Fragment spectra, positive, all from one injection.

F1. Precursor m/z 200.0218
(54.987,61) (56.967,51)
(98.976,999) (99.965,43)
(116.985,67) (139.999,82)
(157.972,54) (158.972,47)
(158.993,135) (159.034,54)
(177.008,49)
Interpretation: Likely calcium adduct ion: CaC6H10NO4+. Observed at 0.9 min.

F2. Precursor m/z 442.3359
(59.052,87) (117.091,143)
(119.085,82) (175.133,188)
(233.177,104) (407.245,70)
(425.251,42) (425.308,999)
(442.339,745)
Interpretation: [M+NH4]+ of C21H44O8; probably PPG (7), CC(O)COC(C)COC(C)COC(C)COC(C)COC(C)COC(C)CO or a near isomer. Class: Organooxygen compounds. Observed at 0.9 min.
Peak assignments: 442.339 = C21H48NO8+ precursor; 425.308 = C21H45O8+; 233.177 = C12H25O4+; 175.133 = C9H19O3+; 119.085 = C9H11+; 117.091 = C6H13O2+
Ranked candidates for C21H44O8 [M+NH4]+: PPG (7), CC(O)COC(C)COC(C)COC(C)COC(C)COC(C)COC(C)CO, p=20%; CC(O)COCC(C)OCC(C)OCC(C)OCC(C)OCC(C)OCC(C)O, p=7%; OCCCOCCCOCCCOCCCOCCCOCCCOCCCO, p=6%; not listed, p=67%

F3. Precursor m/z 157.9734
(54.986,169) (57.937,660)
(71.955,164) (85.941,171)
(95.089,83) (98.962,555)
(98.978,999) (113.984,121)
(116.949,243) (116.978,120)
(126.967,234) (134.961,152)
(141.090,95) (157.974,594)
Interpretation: Likely inorganic or metal-containing ion. Observed at 1.0 min.

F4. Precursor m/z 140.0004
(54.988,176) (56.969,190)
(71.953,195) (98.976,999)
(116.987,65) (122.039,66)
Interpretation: Likely inorganic or metal-containing ion. Observed at 1.0 min.

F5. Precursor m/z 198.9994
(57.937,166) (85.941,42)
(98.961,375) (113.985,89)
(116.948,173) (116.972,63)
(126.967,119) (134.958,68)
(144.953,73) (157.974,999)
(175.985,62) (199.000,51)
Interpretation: Likely inorganic or metal-containing ion. Observed at 1.0 min.

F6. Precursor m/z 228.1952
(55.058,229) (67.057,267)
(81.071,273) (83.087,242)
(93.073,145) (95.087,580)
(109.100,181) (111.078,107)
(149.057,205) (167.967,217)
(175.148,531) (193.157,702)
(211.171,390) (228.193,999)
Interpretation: By mass alone: 95.087 C7H11+, 81.071 C6H9+. No confident formula. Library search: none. Observed at 1.5 min.

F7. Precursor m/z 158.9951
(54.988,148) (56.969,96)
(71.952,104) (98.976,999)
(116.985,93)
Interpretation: Likely inorganic or metal-containing ion. Observed at 2.4 min.

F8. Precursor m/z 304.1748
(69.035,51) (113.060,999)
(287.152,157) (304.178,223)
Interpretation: Best ion formula, uncertain: C14H26NO6+. The call may need more than this one scan. Observed at 2.8 min.
Peak assignments: 304.178 = C14H26NO6+ precursor; 113.060 = C6H9O2+
Ranked candidates for C14H22O6 [M+NH4]+: C=C(C)C(=O)OCCOCCOCCOC(=O)C(=C)C, p=38%; not listed, p=62%

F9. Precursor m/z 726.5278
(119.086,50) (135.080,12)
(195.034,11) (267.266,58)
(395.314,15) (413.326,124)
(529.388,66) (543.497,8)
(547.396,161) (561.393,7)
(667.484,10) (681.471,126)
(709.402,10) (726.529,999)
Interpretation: Losses from the precursor: C2H7N to 681.471. By mass alone: 119.086 C9H11+. No confident formula. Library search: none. Observed at 5.9 min.

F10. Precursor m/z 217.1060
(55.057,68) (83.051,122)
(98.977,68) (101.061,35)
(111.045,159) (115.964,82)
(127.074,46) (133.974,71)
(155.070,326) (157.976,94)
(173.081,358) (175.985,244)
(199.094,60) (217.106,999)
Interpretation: [M+H]+ of C10H16O5; probably Lactone G (AA-DEG), O=C1CCCCC(=O)OCCOCCO1 or a near isomer. Observed at 6.6 min.
Peak assignments: 217.106 = C10H17O5+ precursor; 173.081 = C8H13O4+; 155.070 = C8H11O3+; 127.074 = C7H11O2+; 111.045 = C6H7O2+; 101.061 = C5H9O2+; 83.051 = C5H7O+
Ranked candidates: Lactone G (AA-DEG), O=C1CCCCC(=O)OCCOCCO1 as [M+H]+, p=34%; bis(2-hydroxyethyl) hexanedioate, O=C(CCCCC(=O)OCCO)OCCO as [M+H-H2O]+, p=7%; not listed, p=59%

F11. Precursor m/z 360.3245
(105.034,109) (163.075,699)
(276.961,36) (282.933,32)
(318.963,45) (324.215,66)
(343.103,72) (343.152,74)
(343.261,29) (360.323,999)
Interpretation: Best ion formula, uncertain: C22H43NNaO+. This ion alone may not settle the call. Observed at 6.7 min.

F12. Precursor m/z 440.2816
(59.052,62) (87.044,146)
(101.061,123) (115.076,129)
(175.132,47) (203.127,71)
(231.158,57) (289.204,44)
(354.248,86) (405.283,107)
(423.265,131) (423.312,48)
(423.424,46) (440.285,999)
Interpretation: By mass alone: 101.061 C5H9O2+, 87.044 C4H7O2+. No confident formula. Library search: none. Observed at 7.1 min.

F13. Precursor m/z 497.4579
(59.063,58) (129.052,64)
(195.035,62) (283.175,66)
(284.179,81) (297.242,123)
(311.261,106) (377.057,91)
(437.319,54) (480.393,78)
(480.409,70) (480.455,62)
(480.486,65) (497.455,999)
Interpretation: No confident formula. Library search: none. Observed at 7.1 min.

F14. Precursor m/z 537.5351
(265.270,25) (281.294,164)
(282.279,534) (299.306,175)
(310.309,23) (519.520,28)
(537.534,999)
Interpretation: [M+H]+ of C34H68N2O2; probably N-[2-(hexadecanoylamino)ethyl]hexadecanamide, CCCCCCCCCCCCCCCC(=O)NCCNC(=O)CCCCCCCCCCCCCCC or a near isomer. Observed at 7.1 min.
Peak assignments: 537.534 = C34H69N2O2+ precursor; 310.309 = C20H40NO+; 299.306 = C18H39N2O+; 282.279 = C18H36NO+; 281.294 = C18H37N2+
Ranked candidates for C34H68N2O2 [M+H]+: N-[2-(hexadecanoylamino)ethyl]hexadecanamide, CCCCCCCCCCCCCCCC(=O)NCCNC(=O)CCCCCCCCCCCCCCC, p=71%; 2-hexyl-N-[2-(2-hexyldecanoylamino)ethyl]decanamide, CCCCCCCCC(CCCCCC)C(=O)NCCNC(=O)C(CCCCCC)CCCCCCCC, p=4%; not listed, p=25%

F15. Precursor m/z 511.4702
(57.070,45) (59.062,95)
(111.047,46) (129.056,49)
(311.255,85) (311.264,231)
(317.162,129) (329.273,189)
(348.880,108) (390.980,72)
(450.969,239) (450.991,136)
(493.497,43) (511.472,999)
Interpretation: By mass alone: 59.062 C2H7N2+, 57.070 C4H9+. No confident formula. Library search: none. Observed at 7.4 min.

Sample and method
Species: Homo sapiens
Study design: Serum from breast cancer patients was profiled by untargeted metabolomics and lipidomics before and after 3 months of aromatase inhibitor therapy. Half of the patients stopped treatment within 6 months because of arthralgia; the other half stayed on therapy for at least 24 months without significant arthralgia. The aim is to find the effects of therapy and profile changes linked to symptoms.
Method: positive mode
Material: lipid standards
Run type: standard
Study: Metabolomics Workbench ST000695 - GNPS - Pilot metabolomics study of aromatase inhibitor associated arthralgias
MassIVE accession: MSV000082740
